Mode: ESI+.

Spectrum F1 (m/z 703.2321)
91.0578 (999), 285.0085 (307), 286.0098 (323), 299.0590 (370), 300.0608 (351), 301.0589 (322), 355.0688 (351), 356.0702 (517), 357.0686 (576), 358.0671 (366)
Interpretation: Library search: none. No formula scored well. Retention time: 12.6 min.

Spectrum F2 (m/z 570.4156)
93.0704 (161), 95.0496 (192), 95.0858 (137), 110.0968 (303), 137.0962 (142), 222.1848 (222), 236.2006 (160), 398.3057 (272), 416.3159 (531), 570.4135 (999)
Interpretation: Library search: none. No formula scored well. Fragments with one fitting formula: 137.0962 C9H13O+, 110.0968 C7H12N+, 95.0858 C7H11+, 95.0496 C6H7O+, 93.0704 C7H9+. Retention time: 13.1 min.

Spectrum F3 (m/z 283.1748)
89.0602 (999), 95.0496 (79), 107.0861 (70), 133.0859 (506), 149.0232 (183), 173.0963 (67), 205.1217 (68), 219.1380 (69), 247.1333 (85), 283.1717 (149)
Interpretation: Likely Hexaethylene glycol, OCCOCCOCCOCCOCCOCCO (C12H26O7, [M+H]+). Retention time: 14.1 min.
Possible structures for C12H26O7 [M+H]+ (probability): Hexaethylene glycol, OCCOCCOCCOCCOCCOCCO (0.79) | other (0.21)
Annotated peaks: 133.0859 C6H13O3+ (*CCOCCOCCO) | 107.0861 C8H11+ (loss of C4H16O7) | 95.0496 C6H7O+ (loss of C6H20O6) | 89.0602 C4H9O2+ (*CCOCCO)

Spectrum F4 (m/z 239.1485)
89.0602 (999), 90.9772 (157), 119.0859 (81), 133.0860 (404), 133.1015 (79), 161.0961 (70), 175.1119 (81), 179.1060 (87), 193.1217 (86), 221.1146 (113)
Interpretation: [M+H]+ of C10H22O6; a weak lead is pentaethylene glycol, OCCOCCOCCOCCOCCO or something close to it. Retention time: 14.1 min.
Possible structures for C10H22O6 [M+H]+ (probability): pentaethylene glycol, OCCOCCOCCOCCOCCO (0.43) | other (0.57)
Annotated peaks: 133.0860 C6H13O3+ (loss of C4H10O3) | 119.0859 C9H11+ (loss of CH12O6) | 89.0602 C4H9O2+ (loss of C6H14O4)

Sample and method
Source given for the study: environmental samples
Instrument: Q Exactive
Preparation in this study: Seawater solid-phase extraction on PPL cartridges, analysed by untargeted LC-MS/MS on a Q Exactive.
Sample: extract: PPL solid-phase extraction; material: coastal sea water DOM
Dataset: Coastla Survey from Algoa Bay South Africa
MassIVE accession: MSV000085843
